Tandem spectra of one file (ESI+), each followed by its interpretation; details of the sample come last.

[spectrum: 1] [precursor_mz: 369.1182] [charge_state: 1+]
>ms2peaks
mz: 91.0556, ab: 2
mz: 101.0612, ab: 2
mz: 119.0508, ab: 9
mz: 127.0407, ab: 4
mz: 147.0441, ab: 16, ann: C9H7O2+
mz: 167.0726, ab: 3
mz: 175.0390, ab: 49, ann: C10H7O3+
mz: 176.0428, ab: 5
mz: 207.0653, ab: 100, ann: C11H11O4+
mz: 208.0687, ab: 15
mz: 351.1146, ab: 4
Result: Ion formula probably C17H21O9+. This spectrum alone may not be enough to confirm it. Observed at 218 s.
Candidates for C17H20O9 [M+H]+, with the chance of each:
Methyl chlorogenate, COC(=O)C1(O)CC(O)C(O)C(OC(=O)C=Cc2ccc(O)c(O)c2)C1 30%
Methyl-4-O-caffeoylquinate, COC(=O)C1(O)CC(O)C(OC(=O)C=Cc2ccc(O)c(O)c2)C(O)C1 7%
3-O-caffeoyl-1-methylquinic acid, COC1(C(=O)O)CC(O)C(O)C(OC(=O)C=Cc2ccc(O)c(O)c2)C1 4%
other 59%

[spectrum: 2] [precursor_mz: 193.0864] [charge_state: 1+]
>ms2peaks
mz: 95.0496, ab: 6, ann: C6H7O+ loss of C5H6O2
mz: 105.0702, ab: 46, ann: C8H9+ loss of C3H4O3
mz: 110.0604, ab: 5
mz: 115.0545, ab: 7, ann: C9H7+ loss of C2H6O3
mz: 133.0649, ab: 65, ann: C9H9O+ loss of C2H4O2
mz: 133.1010, ab: 4
mz: 134.0684, ab: 7
mz: 135.0440, ab: 26, ann: C8H7O2+ loss of C3H6O
mz: 161.0597, ab: 100, ann: C10H9O2+ loss of CH4O
mz: 162.0630, ab: 14
mz: 166.0498, ab: 73
mz: 167.0531, ab: 4
mz: 177.0544, ab: 7, ann: C10H9O3+ loss of CH4
mz: 193.0861, ab: 11, ann: precursor
Result: Likely Sinapyl alcohol, COc1cc(C=CCO)cc(OC)c1O or a close isomer (C11H14O4, [M+H-H2O]+). Likely class: Phenols. Observed at 212 s.
Candidates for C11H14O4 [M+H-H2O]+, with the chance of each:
Sinapyl alcohol, COc1cc(C=CCO)cc(OC)c1O 18%
other 82%

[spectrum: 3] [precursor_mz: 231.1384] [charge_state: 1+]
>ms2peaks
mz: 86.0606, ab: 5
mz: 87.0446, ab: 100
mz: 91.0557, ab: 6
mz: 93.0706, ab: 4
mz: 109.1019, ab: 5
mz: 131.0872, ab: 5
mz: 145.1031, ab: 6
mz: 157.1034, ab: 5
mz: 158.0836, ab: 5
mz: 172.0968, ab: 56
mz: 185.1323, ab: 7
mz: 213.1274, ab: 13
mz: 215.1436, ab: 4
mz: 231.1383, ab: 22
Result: Losses from the precursor: H2O to 213.1274. By mass alone: 87.0446 C4H7O2+. No formula scored well. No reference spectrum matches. Observed at 226 s.

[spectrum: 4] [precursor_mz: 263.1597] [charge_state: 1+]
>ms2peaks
mz: 81.0711, ab: 6, ann: C6H9+
mz: 87.0455, ab: 22
mz: 95.0867, ab: 13, ann: C7H11+
mz: 105.0707, ab: 6, ann: C8H9+
mz: 107.0868, ab: 11
mz: 109.1026, ab: 6
mz: 119.0872, ab: 14
mz: 121.1025, ab: 5
mz: 133.1026, ab: 5
mz: 135.0823, ab: 18
mz: 158.0811, ab: 100, ann: C7H12NO3+
mz: 159.0855, ab: 5
mz: 172.0993, ab: 19, ann: C11H12N2+•
mz: 219.1780, ab: 6
Result: Ion formula probably C11H23N2O5+. A better scan would help confirm this. Observed at 227 s.

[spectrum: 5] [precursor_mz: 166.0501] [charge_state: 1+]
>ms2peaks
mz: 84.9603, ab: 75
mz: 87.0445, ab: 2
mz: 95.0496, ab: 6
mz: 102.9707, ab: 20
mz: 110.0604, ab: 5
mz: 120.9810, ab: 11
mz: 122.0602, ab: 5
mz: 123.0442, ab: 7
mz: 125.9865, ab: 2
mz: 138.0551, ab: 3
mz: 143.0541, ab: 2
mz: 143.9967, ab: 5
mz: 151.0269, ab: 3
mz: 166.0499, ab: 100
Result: Probably not a sample metabolite as such: calcium adduct ion, CaC2H12N3O3+. Observed at 212 s.

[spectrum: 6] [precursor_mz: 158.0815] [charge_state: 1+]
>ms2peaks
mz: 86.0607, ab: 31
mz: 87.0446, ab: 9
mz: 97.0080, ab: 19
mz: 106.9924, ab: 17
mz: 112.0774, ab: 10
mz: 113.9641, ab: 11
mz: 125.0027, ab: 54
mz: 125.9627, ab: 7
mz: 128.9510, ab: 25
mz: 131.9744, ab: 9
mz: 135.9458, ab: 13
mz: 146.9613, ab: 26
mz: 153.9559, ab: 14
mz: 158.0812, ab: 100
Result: The ion is C7H12NO3+. Another ion of the same compound would help confirm this. Some main peaks are unassigned, so the spectrum may be mixed. Observed at 220 s.

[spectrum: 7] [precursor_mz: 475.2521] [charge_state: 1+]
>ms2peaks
mz: 107.0867, ab: 2
mz: 119.0858, ab: 13, ann: C9H11+
mz: 135.0819, ab: 8
mz: 177.0568, ab: 2
mz: 209.0832, ab: 2
mz: 213.1295, ab: 2
mz: 281.0854, ab: 2
mz: 331.2089, ab: 55, ann: C15H32NaO6+
mz: 332.2192, ab: 10
mz: 403.2303, ab: 81, ann: C18H36NaO8+ loss of C3H4O2
mz: 404.2329, ab: 15
mz: 475.2513, ab: 100, ann: precursor
Result: C21H40NaO10+; most likely C21H40O10 as [M+Na]+. No structure assigned. A better scan would help confirm this. Observed at 233 s.

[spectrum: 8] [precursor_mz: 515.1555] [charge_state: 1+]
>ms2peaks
mz: 109.0287, ab: 4, ann: C6H5O2+
mz: 117.0337, ab: 2
mz: 127.0391, ab: 4, ann: C6H7O3+
mz: 145.0284, ab: 21, ann: C9H5O2+
mz: 146.0317, ab: 2
mz: 177.0546, ab: 100, ann: C10H9O3+
mz: 178.0579, ab: 13
mz: 303.0861, ab: 7, ann: C16H15O6+
Result: C26H27O11+; most likely C26H26O11 as [M+H]+. No structure assigned. Observed at 226 s.
Candidates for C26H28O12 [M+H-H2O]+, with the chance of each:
COc1cc(C=CC(=O)OC2C(O)C(O)C(O)C(OC(=O)C=Cc3ccc(O)c(OC)c3)C2O)ccc1O 9%
COc1cc(C=CC(=O)OC2C(O)C(O)C(OC(=O)C=Cc3ccc(O)c(OC)c3)C(O)C2O)ccc1O 6%
other 85%

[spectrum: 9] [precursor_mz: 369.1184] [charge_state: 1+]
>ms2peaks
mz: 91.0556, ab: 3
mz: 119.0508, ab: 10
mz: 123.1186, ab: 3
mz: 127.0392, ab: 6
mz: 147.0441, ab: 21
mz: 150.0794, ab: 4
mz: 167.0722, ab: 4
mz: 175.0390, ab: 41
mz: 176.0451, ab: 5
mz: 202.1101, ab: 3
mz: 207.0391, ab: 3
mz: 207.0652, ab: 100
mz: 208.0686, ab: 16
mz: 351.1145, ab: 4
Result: Losses from the precursor: C6H10O5 to 207.0652. By mass alone: 127.0392 C6H7O3+. No formula scored well. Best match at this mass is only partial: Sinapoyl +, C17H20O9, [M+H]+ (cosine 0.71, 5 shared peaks). Observed at 230 s.

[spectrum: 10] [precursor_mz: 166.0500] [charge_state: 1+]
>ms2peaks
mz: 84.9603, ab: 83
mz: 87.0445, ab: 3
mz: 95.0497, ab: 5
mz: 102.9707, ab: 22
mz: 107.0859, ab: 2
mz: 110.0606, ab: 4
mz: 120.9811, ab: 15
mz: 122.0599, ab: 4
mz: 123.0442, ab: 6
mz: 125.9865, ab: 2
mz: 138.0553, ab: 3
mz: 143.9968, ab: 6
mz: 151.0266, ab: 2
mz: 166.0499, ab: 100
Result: The ion is C8H8NO3+. May be an in-source fragment. Some main peaks are unassigned, so the spectrum may be mixed. Observed at 224 s.

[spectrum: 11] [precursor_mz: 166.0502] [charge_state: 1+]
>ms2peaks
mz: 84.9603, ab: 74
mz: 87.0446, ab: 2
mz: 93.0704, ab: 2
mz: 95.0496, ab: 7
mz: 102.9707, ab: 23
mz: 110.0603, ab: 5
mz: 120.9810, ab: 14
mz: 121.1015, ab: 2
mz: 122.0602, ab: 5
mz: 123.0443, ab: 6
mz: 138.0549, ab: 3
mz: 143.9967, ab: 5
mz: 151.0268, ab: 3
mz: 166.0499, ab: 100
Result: Probably not a sample metabolite as such: calcium adduct ion, CaC2H12N3O3+. Observed at 218 s.

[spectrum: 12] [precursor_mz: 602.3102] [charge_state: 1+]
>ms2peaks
mz: 76.0230, ab: 30
mz: 81.0709, ab: 10, ann: C6H9+
mz: 89.0610, ab: 10
mz: 144.0120, ab: 8, ann: C5H6NO2S+
mz: 147.0664, ab: 8, ann: C6H11O4+
mz: 162.0243, ab: 55, ann: C8H6N2S+•
mz: 177.0564, ab: 8
mz: 179.0511, ab: 100, ann: C8H9N3S+•
mz: 211.1134, ab: 8
mz: 213.1305, ab: 13, ann: C12H21OS+
mz: 233.0618, ab: 8, ann: C4H13N2O9+
mz: 277.2175, ab: 56, ann: C18H29O2+
mz: 308.0960, ab: 21, ann: C15H18NO4S+
mz: 507.8332, ab: 8
Result: Ion formula probably C28H48N3O9S+. Observed at 232 s.

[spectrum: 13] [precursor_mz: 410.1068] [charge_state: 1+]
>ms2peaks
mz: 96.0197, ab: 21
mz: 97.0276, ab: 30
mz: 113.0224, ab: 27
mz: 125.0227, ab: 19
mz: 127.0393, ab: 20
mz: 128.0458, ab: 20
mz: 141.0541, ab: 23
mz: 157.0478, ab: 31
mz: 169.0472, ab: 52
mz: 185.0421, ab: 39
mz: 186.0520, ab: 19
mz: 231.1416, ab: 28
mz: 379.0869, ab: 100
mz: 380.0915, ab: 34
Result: By mass alone: 127.0393 C6H7O3+, 96.0197 C3H2N3O+. No formula scored well. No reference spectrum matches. Observed at 216 s.

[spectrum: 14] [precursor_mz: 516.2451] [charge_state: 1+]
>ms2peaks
mz: 85.0290, ab: 91, ann: C4H5O2+
mz: 87.0083, ab: 23, ann: C3H3O3+
mz: 97.0288, ab: 49, ann: C5H5O2+
mz: 99.0455, ab: 20
mz: 105.0186, ab: 58, ann: C3H5O4+
mz: 109.0287, ab: 52, ann: C6H5O2+
mz: 109.1018, ab: 22, ann: C8H13+
mz: 127.0391, ab: 100, ann: C6H7O3+
mz: 145.0495, ab: 44, ann: C6H9O4+
mz: 159.0309, ab: 30, ann: C9H5NO2+•
mz: 177.0545, ab: 73, ann: C10H9O3+
mz: 178.0580, ab: 24
mz: 231.0495, ab: 20, ann: C9H11O7+
mz: 233.1533, ab: 23, ann: C15H21O2+
Result: Ion formula probably C24H38NO11+. Observed at 232 s.

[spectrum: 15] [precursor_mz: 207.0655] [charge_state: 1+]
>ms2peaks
mz: 84.9603, ab: 41
mz: 91.0548, ab: 38, ann: C7H7+
mz: 119.0494, ab: 71, ann: C8H7O+ loss of C3H4O3
mz: 121.0651, ab: 17, ann: C8H9O+ loss of C3H2O3
mz: 143.9967, ab: 17
mz: 147.0441, ab: 79, ann: C9H7O2+ loss of C2H4O2
mz: 149.0597, ab: 34, ann: C9H9O2+ loss of C2H2O2
mz: 166.0498, ab: 42
mz: 175.0389, ab: 100, ann: C10H7O3+ loss of CH4O
mz: 176.0451, ab: 16
mz: 177.0547, ab: 31, ann: C10H9O3+ loss of CH2O
mz: 180.0682, ab: 19
mz: 194.0447, ab: 22
mz: 207.0650, ab: 51, ann: precursor
Result: Likely Sinapic acid, COc1cc(C=CC(=O)O)cc(OC)c1O or a close isomer (C11H12O5, [M+H-H2O]+). Observed at 211 s.
Candidates, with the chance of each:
Sinapic acid, COc1cc(C=CC(=O)O)cc(OC)c1O as [M+H-H2O]+ 49%
4-methoxy-8h-[1,3]dioxolo[4,5-h]chromene, COc1cc2c(c3c1OCO3)OCC=C2 as [M+H]+ 4%
other 47%

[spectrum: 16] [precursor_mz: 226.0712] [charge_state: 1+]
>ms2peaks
mz: 95.0497, ab: 12, ann: C6H7O+
mz: 110.0604, ab: 11, ann: C6H8NO+
mz: 122.0605, ab: 8, ann: C7H8NO+
mz: 123.0443, ab: 12, ann: C7H7O2+
mz: 138.0550, ab: 8, ann: C7H8NO2+ loss of C3H4O3
mz: 155.0598, ab: 5
mz: 158.0813, ab: 11
mz: 165.0420, ab: 11, ann: C8H7NO3+•
mz: 166.0499, ab: 100, ann: C8H8NO3+ loss of C2H4O2
mz: 167.0555, ab: 11
mz: 167.0724, ab: 7
mz: 170.0815, ab: 8, ann: C8H12NO3+ loss of C2O2
mz: 180.0653, ab: 6, ann: C9H10NO3+ loss of CH2O2
mz: 208.0638, ab: 12
Result: [M+H]+ of C10H11NO5; a weak lead is HDMBOA, COc1ccc2c(c1)OC(O)C(=O)N2OC or something close to it. Observed at 213 s.
Candidates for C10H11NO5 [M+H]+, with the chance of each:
HDMBOA, COc1ccc2c(c1)OC(O)C(=O)N2OC 27%
other 73%

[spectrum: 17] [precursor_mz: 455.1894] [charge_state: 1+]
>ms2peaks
mz: 85.0296, ab: 2, ann: C4H5O2+
mz: 87.0452, ab: 2, ann: C4H7O2+
mz: 97.0297, ab: 1
mz: 99.0455, ab: 1
mz: 109.1026, ab: 1
mz: 117.0550, ab: 6, ann: C5H9O3+
mz: 117.0921, ab: 2, ann: C6H13O2+
mz: 121.1022, ab: 1, ann: C9H13+
mz: 127.0396, ab: 1, ann: C6H7O3+
mz: 131.0704, ab: 18, ann: C6H11O3+
mz: 133.0659, ab: 1, ann: C9H9O+
mz: 173.0983, ab: 1
mz: 173.1346, ab: 5
mz: 455.1887, ab: 100, ann: precursor
Result: Ion formula probably C20H32NaO10+. Observed at 219 s.

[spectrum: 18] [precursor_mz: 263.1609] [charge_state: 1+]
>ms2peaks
mz: 86.0612, ab: 4, ann: C4H8NO+
mz: 87.0447, ab: 20, ann: C4H7O2+
mz: 105.0711, ab: 6, ann: C8H9+
mz: 107.0865, ab: 6, ann: C8H11+
mz: 123.1184, ab: 5
mz: 158.0811, ab: 100, ann: C7H12NO3+
mz: 159.0850, ab: 6
mz: 159.1187, ab: 5
mz: 172.0976, ab: 20, ann: C8H14NO3+ loss of C3H9NO2
mz: 175.0772, ab: 4
mz: 205.0884, ab: 6
mz: 219.1398, ab: 9
mz: 247.1362, ab: 5
mz: 247.1730, ab: 4
Result: Ion formula probably C11H23N2O5+. A better scan would help confirm this. Observed at 220 s.

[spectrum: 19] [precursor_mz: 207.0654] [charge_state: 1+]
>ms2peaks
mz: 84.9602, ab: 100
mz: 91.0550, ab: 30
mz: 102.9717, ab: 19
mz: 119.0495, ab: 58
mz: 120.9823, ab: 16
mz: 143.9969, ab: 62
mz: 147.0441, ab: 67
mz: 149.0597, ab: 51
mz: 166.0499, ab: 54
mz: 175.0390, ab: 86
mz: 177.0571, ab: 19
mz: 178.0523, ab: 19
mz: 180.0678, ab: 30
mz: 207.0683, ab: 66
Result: Losses from the precursor: CH4O to 175.0390, C2H4O2 to 147.0441. By mass alone: 91.0550 C7H7+. Often a marker: 91.0550 (benzyl or tropylium); isomers are possible. No formula scored well. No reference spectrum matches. Observed at 231 s.

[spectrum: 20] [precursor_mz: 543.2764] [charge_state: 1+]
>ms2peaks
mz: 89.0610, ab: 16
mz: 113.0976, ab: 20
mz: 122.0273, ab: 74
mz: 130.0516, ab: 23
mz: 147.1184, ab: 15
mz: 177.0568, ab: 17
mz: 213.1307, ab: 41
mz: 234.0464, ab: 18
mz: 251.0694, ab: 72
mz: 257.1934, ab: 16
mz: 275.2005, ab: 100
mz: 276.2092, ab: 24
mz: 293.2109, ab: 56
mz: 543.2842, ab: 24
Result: No formula scored well. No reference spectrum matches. Observed at 227 s.

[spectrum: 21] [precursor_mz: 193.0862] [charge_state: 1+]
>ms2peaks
mz: 95.0507, ab: 6
mz: 105.0703, ab: 44, ann: C8H9+ loss of C3H4O3
mz: 107.9603, ab: 6
mz: 115.0546, ab: 7, ann: C9H7+ loss of C2H6O3
mz: 133.0649, ab: 65, ann: C9H9O+ loss of C2H4O2
mz: 134.0684, ab: 9
mz: 135.0442, ab: 46, ann: C8H7O2+ loss of C3H6O
mz: 145.0285, ab: 8, ann: C9H5O2+ loss of C2H8O
mz: 161.0597, ab: 100, ann: C10H9O2+ loss of CH4O
mz: 162.0631, ab: 13
mz: 166.0499, ab: 92
mz: 167.0535, ab: 6
mz: 177.0552, ab: 12, ann: C10H9O3+ loss of CH4
mz: 193.0862, ab: 11, ann: precursor
Result: Likely Sinapyl alcohol, COc1cc(C=CCO)cc(OC)c1O or a close isomer (C11H14O4, [M+H-H2O]+). Likely class: Phenols. Observed at 219 s.
Candidates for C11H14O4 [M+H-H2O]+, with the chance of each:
Sinapyl alcohol, COc1cc(C=CCO)cc(OC)c1O 18%
other 82%

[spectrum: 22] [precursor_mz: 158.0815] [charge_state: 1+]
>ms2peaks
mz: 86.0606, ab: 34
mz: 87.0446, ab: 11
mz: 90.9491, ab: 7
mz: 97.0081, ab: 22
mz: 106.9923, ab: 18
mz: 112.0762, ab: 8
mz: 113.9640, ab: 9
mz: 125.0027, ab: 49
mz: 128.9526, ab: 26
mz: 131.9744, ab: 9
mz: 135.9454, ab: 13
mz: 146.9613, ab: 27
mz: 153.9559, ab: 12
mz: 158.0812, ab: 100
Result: Ion formula probably C7H12NO3+. Another ion of the same compound would help confirm this. Some main peaks are unassigned, so the spectrum may be mixed. Observed at 214 s.

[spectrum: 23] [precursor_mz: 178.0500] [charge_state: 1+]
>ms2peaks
mz: 88.0230, ab: 3
mz: 91.0557, ab: 3
mz: 95.0507, ab: 8
mz: 119.0508, ab: 7
mz: 122.0603, ab: 9, ann: C7H8NO+ loss of C2O2
mz: 135.0332, ab: 7
mz: 141.0566, ab: 3
mz: 145.0284, ab: 6
mz: 150.0550, ab: 100, ann: C8H8NO2+ loss of CO
mz: 151.0583, ab: 10
mz: 152.1072, ab: 16
mz: 155.9761, ab: 2
mz: 165.0420, ab: 16, ann: C8H7NO3+•
mz: 178.0498, ab: 33, ann: precursor
Result: C9H8NO3+; most likely C9H7NO3 as [M+H]+. No structure assigned. A better scan would help confirm this. Observed at 219 s.

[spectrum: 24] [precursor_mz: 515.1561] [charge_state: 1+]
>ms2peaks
mz: 85.0290, ab: 3
mz: 97.0288, ab: 3
mz: 105.0198, ab: 3
mz: 109.0288, ab: 5, ann: C6H5O2+
mz: 117.0337, ab: 2
mz: 127.0392, ab: 8, ann: C6H7O3+
mz: 145.0285, ab: 20, ann: C9H5O2+
mz: 145.0516, ab: 2
mz: 177.0547, ab: 100, ann: C10H9O3+
mz: 178.0580, ab: 12
mz: 187.1482, ab: 2
mz: 233.1536, ab: 7, ann: C15H21O2+
mz: 303.0861, ab: 6, ann: C16H15O6+
Result: C26H27O11+; most likely C26H26O11 as [M+H]+. No structure assigned. Likely class: Cinnamic acids and derivatives. Observed at 220 s.
Candidates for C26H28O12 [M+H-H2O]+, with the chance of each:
COc1cc(C=CC(=O)OC2C(O)C(O)C(O)C(OC(=O)C=Cc3ccc(O)c(OC)c3)C2O)ccc1O 9%
COc1cc(C=CC(=O)OC2C(O)C(O)C(OC(=O)C=Cc3ccc(O)c(OC)c3)C(O)C2O)ccc1O 6%
other 85%

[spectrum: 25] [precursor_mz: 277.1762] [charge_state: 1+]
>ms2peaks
mz: 86.0612, ab: 2
mz: 87.0446, ab: 60, ann: C4H7O2+
mz: 107.0868, ab: 3
mz: 126.0231, ab: 4
mz: 149.0252, ab: 6
mz: 153.1292, ab: 4
mz: 158.0832, ab: 4
mz: 172.0968, ab: 100, ann: C8H14NO3+
mz: 173.1008, ab: 12
Result: Ion formula probably C12H25N2O5+. Observed at 221 s.

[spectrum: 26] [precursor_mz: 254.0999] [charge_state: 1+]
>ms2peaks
mz: 87.0446, ab: 51, ann: C4H7O2+
mz: 88.0485, ab: 2
mz: 93.0713, ab: 2
mz: 101.0610, ab: 5
mz: 172.0968, ab: 100, ann: C8H14NO3+ loss of C2H3NaO2
mz: 173.1001, ab: 11
mz: 186.1126, ab: 11, ann: C9H16NO3+ loss of CHNaO2
mz: 194.0817, ab: 6, ann: C10H12NO3+ loss of H5NaO2
mz: 196.0631, ab: 7
mz: 232.9302, ab: 2
mz: 254.0999, ab: 16, ann: precursor
Result: [M+Na]+ of C10H17NO5; best candidate, uncertain: 2-[acetyl(2-acetyloxyethyl)amino]ethyl acetate, CC(=O)OCCN(CCOC(C)=O)C(C)=O. Observed at 228 s.
Candidates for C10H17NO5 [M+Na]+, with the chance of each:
2-[acetyl(2-acetyloxyethyl)amino]ethyl acetate, CC(=O)OCCN(CCOC(C)=O)C(C)=O 64%
other 36%

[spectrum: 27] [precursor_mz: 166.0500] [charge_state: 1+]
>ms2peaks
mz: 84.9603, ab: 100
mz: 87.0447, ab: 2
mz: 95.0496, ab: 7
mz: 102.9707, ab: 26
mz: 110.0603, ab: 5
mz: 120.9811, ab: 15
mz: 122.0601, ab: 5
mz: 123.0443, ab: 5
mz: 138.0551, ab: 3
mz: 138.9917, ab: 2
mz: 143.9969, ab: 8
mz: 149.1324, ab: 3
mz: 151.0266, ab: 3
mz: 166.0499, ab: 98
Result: Probably not a sample metabolite as such: calcium adduct ion, CaC2H12N3O3+. Observed at 230 s.

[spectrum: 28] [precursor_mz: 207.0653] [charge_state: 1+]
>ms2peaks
mz: 84.9603, ab: 71
mz: 91.0547, ab: 28, ann: C7H7+
mz: 102.9706, ab: 26
mz: 119.0494, ab: 67, ann: C8H7O+ loss of C3H4O3
mz: 121.0653, ab: 19, ann: C8H9O+ loss of C3H2O3
mz: 143.9986, ab: 31
mz: 147.0440, ab: 65, ann: C9H7O2+ loss of C2H4O2
mz: 149.0597, ab: 41, ann: C9H9O2+ loss of C2H2O2
mz: 166.0499, ab: 55
mz: 175.0390, ab: 100, ann: C10H7O3+ loss of CH4O
mz: 176.0454, ab: 14
mz: 177.0548, ab: 18, ann: C10H9O3+ loss of CH2O
mz: 180.0656, ab: 34
mz: 207.0654, ab: 47, ann: precursor
Result: Likely Sinapic acid, COc1cc(C=CC(=O)O)cc(OC)c1O or a close isomer (C11H12O5, [M+H-H2O]+). Observed at 219 s.
Candidates, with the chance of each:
Sinapic acid, COc1cc(C=CC(=O)O)cc(OC)c1O as [M+H-H2O]+ 24%
4-methoxy-8h-[1,3]dioxolo[4,5-h]chromene, COc1cc2c(c3c1OCO3)OCC=C2 as [M+H]+ 4%
other 72%

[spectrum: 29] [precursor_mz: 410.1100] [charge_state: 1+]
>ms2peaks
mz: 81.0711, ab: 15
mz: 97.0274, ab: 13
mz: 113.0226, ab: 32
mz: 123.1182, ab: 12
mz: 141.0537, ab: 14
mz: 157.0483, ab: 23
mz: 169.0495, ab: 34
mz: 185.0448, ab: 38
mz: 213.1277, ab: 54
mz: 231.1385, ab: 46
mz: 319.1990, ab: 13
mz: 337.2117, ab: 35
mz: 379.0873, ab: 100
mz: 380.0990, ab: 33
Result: Losses from the precursor: CH2O to 380.0990. No formula scored well. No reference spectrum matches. Observed at 227 s.

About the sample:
Organism: Zea mays
Instrument: Q-Exactive
Health: infected
Method: Q-Exactive LC-MS/MS
Title: 3D-Maize I
MassIVE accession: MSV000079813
